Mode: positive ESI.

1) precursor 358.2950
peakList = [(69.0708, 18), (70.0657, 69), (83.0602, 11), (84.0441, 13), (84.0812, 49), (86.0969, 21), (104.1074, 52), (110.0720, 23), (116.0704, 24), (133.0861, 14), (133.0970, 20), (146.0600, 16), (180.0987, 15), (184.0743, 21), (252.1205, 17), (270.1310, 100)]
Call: Best ion formula, uncertain: C20H40NO4+. A better scan would help confirm this. (p = 0.78). Eluted at 164 s.
Peak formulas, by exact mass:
- 69.0708: C5H9+
- 70.0657: C4H8N+
- 84.0441: C4H6NO+
- 84.0812: C5H10N+
- 86.0969: C5H12N+
- 104.1074: C5H14NO+
- 116.0704: C5H10NO2+

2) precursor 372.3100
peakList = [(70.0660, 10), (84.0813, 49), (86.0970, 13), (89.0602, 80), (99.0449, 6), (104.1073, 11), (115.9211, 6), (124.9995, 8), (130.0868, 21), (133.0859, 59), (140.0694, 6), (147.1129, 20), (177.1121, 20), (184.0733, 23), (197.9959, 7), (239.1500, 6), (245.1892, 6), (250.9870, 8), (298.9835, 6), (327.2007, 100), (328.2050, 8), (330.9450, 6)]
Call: The ion is C21H42NO4+. A better scan would help confirm this. (p = 0.92). Eluted at 167 s.
Peak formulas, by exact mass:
- 70.0660: C4H8N+
- 84.0813: C5H10N+
- 86.0970: C5H12N+
- 99.0449: C5H7O2+
- 104.1073: C5H14NO+
- 130.0868: C6H12NO2+

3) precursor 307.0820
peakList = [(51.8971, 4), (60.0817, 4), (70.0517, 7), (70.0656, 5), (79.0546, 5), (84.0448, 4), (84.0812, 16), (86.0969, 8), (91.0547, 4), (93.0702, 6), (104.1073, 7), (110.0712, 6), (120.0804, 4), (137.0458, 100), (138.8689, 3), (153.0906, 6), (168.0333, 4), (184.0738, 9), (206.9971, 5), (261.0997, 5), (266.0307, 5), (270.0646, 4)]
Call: By mass alone: 104.1073 C5H14NO+, 93.0702 C7H9+, 86.0969 C5H12N+, 84.0812 C5H10N+. Commonly read as 84.0812 (lysine or pipecolate immonium), though other structures fit. Formula: undetermined. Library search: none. Eluted at 161 s.

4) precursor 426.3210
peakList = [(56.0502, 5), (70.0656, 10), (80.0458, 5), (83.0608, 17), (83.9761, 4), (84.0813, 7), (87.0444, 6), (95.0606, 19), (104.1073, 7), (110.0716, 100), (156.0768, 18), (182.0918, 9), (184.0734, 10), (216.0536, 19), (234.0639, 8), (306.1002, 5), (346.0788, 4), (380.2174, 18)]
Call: Tentatively cholic acid, CC(CCC(=O)O)C1CCC2C3C(O)CC4CC(O)CCC4(C)C3CC(O)C12C (C24H40O5, [M+NH4]+). A better scan would help confirm this. (p = 0.61). Eluted at 162 s.
Peak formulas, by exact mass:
- 87.0444: C4H7O2+
Chance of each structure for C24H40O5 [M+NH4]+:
- cholic acid, CC(CCC(=O)O)C1CCC2C3C(O)CC4CC(O)CCC4(C)C3CC(O)C12C, p=61%
- other, p=39%

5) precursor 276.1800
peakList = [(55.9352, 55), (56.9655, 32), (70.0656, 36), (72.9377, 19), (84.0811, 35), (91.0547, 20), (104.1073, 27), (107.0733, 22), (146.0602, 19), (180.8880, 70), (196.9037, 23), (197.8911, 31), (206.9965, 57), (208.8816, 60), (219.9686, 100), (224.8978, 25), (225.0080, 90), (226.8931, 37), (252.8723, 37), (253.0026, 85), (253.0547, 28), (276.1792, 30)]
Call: The ion is C13H26NO5+. A better scan would help confirm this. Some main peaks are unassigned, so the spectrum may be mixed. Eluted at 162 s.

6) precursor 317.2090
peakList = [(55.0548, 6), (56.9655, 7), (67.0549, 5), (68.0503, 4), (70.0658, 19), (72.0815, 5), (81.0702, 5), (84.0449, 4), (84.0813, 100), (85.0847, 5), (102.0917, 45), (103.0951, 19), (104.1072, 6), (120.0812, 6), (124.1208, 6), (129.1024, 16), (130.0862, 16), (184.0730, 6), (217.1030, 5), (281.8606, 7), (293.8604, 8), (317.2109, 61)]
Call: By mass alone: 104.1072 C5H14NO+, 84.0813 C5H10N+, 70.0658 C4H8N+, 67.0549 C5H7+, 55.0548 C4H7+. Commonly read as 84.0813 (lysine or pipecolate immonium), 70.0658 (proline immonium), though other structures fit. Formula: undetermined. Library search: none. Eluted at 162 s.

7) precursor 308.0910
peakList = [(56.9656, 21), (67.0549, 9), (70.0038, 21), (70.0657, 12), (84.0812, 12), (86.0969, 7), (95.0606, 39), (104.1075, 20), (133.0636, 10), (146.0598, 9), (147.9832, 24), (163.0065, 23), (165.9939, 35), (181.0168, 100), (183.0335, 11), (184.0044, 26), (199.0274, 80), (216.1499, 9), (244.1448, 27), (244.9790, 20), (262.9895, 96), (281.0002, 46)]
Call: Likely metal adduct ion. (p = 0.62). Eluted at 163 s.

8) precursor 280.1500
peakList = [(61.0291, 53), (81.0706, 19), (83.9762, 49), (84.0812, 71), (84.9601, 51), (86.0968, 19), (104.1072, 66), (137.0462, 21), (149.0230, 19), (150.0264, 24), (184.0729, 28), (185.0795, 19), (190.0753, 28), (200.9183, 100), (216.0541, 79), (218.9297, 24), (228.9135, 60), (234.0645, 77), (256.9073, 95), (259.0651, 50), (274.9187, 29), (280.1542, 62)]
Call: Likely inorganic or metal-containing ion. A better scan would help confirm this. (p = 0.78). Eluted at 162 s.

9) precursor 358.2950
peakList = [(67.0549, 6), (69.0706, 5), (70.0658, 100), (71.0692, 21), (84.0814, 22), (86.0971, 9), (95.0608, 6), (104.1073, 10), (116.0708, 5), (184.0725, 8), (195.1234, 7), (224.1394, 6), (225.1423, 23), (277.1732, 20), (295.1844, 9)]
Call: Best ion formula, uncertain: C20H40NO4+. (p = 0.58). Eluted at 161 s.
Peak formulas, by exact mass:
- 67.0549: C5H7+
- 69.0706: C5H9+
- 70.0658: C4H8N+
- 84.0814: C5H10N+
- 86.0971: C5H12N+
- 104.1073: C5H14NO+
- 116.0708: C5H10NO2+

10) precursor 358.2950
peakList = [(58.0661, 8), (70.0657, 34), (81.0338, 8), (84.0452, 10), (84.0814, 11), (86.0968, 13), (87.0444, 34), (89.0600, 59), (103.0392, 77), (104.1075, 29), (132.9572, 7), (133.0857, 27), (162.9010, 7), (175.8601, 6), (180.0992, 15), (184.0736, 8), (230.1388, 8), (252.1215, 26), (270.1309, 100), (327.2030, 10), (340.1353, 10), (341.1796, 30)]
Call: Best ion formula, uncertain: C20H40NO4+. (p = 0.79). Eluted at 167 s.
Peak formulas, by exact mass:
- 58.0661: C3H8N+
- 70.0657: C4H8N+
- 81.0338: C5H5O+
- 84.0452: C4H6NO+
- 84.0814: C5H10N+
- 86.0968: C5H12N+
- 87.0444: C4H7O2+
- 103.0392: C4H7O3+
- 104.1075: C5H14NO+
- 230.1388: C11H20NO4+

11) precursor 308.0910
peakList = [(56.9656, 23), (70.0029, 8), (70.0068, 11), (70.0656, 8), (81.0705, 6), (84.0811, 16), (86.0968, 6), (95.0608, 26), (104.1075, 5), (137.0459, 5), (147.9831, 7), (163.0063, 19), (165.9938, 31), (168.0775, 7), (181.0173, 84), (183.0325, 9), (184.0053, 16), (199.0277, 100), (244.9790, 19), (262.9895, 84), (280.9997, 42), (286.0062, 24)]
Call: Likely metal adduct ion. (p = 0.62). Eluted at 162 s.

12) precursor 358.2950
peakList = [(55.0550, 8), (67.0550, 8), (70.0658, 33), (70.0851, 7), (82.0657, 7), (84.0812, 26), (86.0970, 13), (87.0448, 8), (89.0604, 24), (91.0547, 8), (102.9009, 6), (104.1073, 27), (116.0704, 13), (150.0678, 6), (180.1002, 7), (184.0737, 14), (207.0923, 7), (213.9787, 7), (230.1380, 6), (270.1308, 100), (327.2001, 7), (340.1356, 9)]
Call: Best ion formula, uncertain: C20H40NO4+. A better scan would help confirm this. (p = 0.76). Eluted at 166 s.
Peak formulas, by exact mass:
- 55.0550: C4H7+
- 67.0550: C5H7+
- 70.0658: C4H8N+
- 82.0657: C5H8N+
- 84.0812: C5H10N+
- 86.0970: C5H12N+
- 87.0448: C4H7O2+
- 91.0547: C7H7+
- 104.1073: C5H14NO+
- 116.0704: C5H10NO2+
- 230.1380: C11H20NO4+

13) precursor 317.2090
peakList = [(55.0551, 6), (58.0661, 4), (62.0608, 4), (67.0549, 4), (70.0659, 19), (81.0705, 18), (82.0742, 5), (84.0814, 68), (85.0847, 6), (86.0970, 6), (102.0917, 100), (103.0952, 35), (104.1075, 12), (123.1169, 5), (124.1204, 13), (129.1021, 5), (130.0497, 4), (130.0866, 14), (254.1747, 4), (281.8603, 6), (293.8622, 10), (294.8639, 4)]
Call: By mass alone: 104.1075 C5H14NO+, 86.0970 C5H12N+, 84.0814 C5H10N+, 81.0705 C6H9+, 70.0659 C4H8N+, 55.0551 C4H7+. Commonly read as 84.0814 (lysine or pipecolate immonium), 70.0659 (proline immonium), though other structures fit. Formula: undetermined. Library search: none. Eluted at 160 s.

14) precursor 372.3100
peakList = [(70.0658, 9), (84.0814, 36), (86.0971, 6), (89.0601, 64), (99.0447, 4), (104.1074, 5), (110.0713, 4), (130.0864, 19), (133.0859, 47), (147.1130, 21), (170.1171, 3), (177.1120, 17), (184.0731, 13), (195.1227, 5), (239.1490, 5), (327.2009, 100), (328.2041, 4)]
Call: The ion is C21H42NO4+. A better scan would help confirm this. (p = 0.92). Eluted at 166 s.
Peak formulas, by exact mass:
- 70.0658: C4H8N+
- 84.0814: C5H10N+
- 86.0971: C5H12N+
- 104.1074: C5H14NO+
- 130.0864: C6H12NO2+

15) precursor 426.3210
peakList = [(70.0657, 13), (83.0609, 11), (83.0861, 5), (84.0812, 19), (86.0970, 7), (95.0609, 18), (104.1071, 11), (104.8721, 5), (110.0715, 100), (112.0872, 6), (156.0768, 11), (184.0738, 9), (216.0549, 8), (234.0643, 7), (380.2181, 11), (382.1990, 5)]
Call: Tentatively cholic acid, CC(CCC(=O)O)C1CCC2C3C(O)CC4CC(O)CCC4(C)C3CC(O)C12C (C24H40O5, [M+NH4]+). A better scan would help confirm this. (p = 0.60). Eluted at 163 s.
Peak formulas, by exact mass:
- 83.0861: C6H11+
Chance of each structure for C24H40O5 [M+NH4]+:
- cholic acid, CC(CCC(=O)O)C1CCC2C3C(O)CC4CC(O)CCC4(C)C3CC(O)C12C, p=60%
- other, p=40%

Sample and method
Species: Papio
Instrument: Q Exactive
Preparation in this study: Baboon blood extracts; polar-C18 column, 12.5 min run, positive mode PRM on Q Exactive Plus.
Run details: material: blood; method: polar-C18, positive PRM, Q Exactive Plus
Project: Massive UTEP BB Pos PRM 04192019
